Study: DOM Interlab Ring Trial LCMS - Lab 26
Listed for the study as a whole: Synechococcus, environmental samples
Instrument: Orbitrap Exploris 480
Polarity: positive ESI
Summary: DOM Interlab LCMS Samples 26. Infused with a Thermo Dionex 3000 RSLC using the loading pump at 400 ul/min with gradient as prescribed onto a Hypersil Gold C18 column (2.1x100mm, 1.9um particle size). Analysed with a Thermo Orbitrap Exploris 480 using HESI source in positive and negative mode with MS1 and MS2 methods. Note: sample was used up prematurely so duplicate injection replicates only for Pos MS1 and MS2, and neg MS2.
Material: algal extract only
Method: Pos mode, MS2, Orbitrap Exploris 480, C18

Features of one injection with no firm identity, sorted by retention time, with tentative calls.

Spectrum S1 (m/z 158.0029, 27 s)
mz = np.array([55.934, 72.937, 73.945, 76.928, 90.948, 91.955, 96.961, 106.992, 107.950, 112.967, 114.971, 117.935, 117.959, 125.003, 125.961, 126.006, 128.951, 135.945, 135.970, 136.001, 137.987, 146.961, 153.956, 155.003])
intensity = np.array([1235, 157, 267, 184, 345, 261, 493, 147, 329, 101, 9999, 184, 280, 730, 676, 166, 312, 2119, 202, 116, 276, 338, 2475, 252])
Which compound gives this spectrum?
Likely inorganic or metal-containing ion. (p = 0.80)

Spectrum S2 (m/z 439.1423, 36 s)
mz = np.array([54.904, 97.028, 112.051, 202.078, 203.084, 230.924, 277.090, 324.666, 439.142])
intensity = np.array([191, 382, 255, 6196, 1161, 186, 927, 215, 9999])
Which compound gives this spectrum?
Losses from the precursor: C6H10O5 to 277.090. Fragments with one fitting formula: 97.028 C5H5O2+.

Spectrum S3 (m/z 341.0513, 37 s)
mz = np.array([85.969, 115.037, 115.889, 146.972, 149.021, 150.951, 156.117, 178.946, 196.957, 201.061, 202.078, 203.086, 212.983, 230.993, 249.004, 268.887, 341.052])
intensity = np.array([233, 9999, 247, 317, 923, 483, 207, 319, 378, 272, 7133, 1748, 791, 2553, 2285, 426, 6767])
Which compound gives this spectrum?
[M+Na]+ of C9H18O10S; a weak lead is O=S(=O)(O)CC1OC(OCC(O)CO)C(O)C(O)C1O or something close to it. (p = 0.66).
Ranked candidates for C9H18O10S [M+Na]+: 0.66 O=S(=O)(O)CC1OC(OCC(O)CO)C(O)C(O)C1O; 0.13 O=S(=O)(O)CC1OC(OC(CO)CO)C(O)C(O)C1O; 0.21 not listed
Peak assignments: 341.052 precursor; 249.004 C6H10NaO7S+ loss of C3H8O3; 115.037 C3H8NaO3+

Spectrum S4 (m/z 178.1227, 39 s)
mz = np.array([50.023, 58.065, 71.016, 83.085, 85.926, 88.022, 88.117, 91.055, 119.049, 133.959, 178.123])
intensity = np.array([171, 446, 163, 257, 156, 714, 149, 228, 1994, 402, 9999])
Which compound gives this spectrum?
The ion is C11H16NO+. A better scan would help confirm this. (p = 0.98).
Ranked candidates for C11H16NO [M]+: 0.31 (3-formylphenyl)methyl-trimethylazanium, C[N+](C)(C)Cc1cccc(C=O)c1; 0.25 (2-formylphenyl)methyl-trimethylazanium, C[N+](C)(C)Cc1ccccc1C=O; 0.14 trimethyl(phenacyl)azanium, C[N+](C)(C)CC(=O)c1ccccc1; 0.03 (4-formylphenyl)methyl-trimethylazanium, C[N+](C)(C)Cc1ccc(C=O)cc1; 0.27 not listed
Peak assignments: 178.123 precursor; 119.049 C8H7O+ loss of C3H9N; 91.055 C7H7+ loss of C4H9NO; 83.085 C6H11+ loss of C5H5NO; 58.065 C3H8N+ loss of C8H8O

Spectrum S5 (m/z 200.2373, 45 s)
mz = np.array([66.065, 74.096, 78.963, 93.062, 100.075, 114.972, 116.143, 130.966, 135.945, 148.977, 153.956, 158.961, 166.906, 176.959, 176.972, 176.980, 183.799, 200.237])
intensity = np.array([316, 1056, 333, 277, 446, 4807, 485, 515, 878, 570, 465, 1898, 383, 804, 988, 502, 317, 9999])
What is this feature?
Fragments with one fitting formula: 116.143 C7H18N+, 74.096 C4H12N+.

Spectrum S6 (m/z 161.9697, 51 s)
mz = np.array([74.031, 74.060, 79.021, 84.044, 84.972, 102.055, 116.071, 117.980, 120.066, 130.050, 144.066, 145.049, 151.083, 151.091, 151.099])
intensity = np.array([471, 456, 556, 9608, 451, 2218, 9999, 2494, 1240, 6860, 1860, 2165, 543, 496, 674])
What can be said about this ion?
Losses from the precursor: CO2 to 117.980.

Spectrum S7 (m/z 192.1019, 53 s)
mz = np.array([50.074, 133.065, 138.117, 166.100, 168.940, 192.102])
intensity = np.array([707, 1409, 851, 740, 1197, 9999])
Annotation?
The ion is C11H14NO2+.

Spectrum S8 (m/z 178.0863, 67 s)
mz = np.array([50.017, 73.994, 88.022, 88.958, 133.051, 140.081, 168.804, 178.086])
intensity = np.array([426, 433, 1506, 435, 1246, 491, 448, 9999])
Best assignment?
Ion formula probably C10H12NO2+.

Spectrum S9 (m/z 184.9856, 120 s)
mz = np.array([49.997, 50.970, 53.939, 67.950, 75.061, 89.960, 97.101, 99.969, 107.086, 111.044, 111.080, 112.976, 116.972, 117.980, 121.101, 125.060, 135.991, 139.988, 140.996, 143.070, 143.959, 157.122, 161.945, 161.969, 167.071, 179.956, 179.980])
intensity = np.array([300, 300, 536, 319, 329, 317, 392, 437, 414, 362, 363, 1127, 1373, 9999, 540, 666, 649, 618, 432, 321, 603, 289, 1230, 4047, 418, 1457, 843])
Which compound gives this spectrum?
Likely inorganic or metal-containing ion. (p = 0.80)

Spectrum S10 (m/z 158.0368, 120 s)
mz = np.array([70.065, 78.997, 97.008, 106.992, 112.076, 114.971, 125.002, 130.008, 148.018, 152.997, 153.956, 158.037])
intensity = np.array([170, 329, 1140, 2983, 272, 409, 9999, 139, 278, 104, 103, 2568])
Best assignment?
Tentative formulas, best first: C7H9ClNO+ (score 0.10, explains 37%).

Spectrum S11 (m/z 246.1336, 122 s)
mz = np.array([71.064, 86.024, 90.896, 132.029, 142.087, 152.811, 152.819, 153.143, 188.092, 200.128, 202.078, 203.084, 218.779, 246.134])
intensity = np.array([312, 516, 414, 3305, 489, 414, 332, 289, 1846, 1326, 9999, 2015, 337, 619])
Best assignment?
Losses from the precursor: CH2O2 to 200.128. Fragments with one fitting formula: 86.024 C3H4NO2+.

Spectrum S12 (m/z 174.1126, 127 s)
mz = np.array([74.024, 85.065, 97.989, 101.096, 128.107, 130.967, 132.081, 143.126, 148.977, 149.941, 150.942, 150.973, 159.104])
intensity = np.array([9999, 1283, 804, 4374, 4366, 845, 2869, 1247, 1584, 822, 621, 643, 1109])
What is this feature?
Ion formula probably C8H16NO3+. The call may need more than this one scan. (p = 0.79).
Ranked candidates for C8H15NO3 [M+H]+: 0.17 2-amino-4-oxooctanoic acid, CCCCC(=O)CC(N)C(=O)O; 0.04 CC(C)CC(=O)CC(N)C(=O)O (in silico); 0.79 not listed
Peak assignments: 128.107 C7H14NO+ loss of CH2O2; 101.096 C6H13O+ loss of C2H3NO2; 85.065 C5H9O+ loss of C3H7NO2; 74.024 C2H4NO2+ loss of C6H12O

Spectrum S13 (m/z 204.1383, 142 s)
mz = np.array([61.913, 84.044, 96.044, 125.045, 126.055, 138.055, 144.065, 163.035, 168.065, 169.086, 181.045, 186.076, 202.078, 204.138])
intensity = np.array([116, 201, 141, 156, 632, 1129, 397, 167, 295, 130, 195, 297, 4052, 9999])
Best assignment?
Ion formula probably C13H18NO+. This ion alone may not settle the call.

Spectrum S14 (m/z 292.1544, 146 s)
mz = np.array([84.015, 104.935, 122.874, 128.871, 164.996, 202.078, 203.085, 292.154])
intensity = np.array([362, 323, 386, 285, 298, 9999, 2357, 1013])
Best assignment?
The ion is C16H22NO4+. A better scan would help confirm this. (p = 0.95)

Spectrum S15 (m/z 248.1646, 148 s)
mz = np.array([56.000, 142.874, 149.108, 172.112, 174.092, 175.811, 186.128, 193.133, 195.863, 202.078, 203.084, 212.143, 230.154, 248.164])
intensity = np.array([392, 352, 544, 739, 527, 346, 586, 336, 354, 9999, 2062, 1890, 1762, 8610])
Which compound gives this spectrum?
Losses from the precursor: H2O to 230.154, 2 H2O to 212.143. Fragments with one fitting formula: 172.112 C12H14N+.

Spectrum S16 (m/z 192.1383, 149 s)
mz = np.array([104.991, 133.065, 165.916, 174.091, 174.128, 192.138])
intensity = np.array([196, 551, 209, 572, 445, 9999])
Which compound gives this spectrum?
Ion C12H18NO+, likely [M+H]+ of C12H17NO; structure open. (p = 0.96).
Ranked candidates for C12H17NO [M+H]+: 0.30 Pentedrone, CCCC(NC)C(=O)c1ccccc1; 0.70 not listed
Peak assignments: 192.138 precursor; 174.128 C12H16N+ loss of H2O; 133.065 C9H9O+ loss of C3H9N

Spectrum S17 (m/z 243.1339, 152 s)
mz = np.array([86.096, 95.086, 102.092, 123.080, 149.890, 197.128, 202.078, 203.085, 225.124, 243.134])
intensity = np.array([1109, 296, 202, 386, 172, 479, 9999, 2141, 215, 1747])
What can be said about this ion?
The ion is C11H19N2O4+. This ion alone may not settle the call. Some main peaks are unassigned, so the spectrum may be mixed.

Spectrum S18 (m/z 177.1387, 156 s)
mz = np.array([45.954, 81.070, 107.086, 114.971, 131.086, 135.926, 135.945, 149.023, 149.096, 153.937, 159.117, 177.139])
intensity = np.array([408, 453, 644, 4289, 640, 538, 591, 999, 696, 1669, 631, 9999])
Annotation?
Fragments with one fitting formula: 131.086 C10H11+, 107.086 C8H11+, 81.070 C6H9+.

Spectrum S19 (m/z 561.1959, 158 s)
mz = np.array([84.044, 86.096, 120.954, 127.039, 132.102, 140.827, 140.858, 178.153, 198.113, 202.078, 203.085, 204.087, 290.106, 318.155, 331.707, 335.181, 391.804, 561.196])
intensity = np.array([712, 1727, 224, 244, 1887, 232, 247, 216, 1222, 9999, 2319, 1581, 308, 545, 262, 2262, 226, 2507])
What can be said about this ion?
Fragments with one fitting formula: 132.102 C6H14NO2+, 86.096 C5H12N+, 84.044 C4H6NO+. Tentative formulas, best first: C27H30N4NaO8+ (score 0.13, explains 83%).
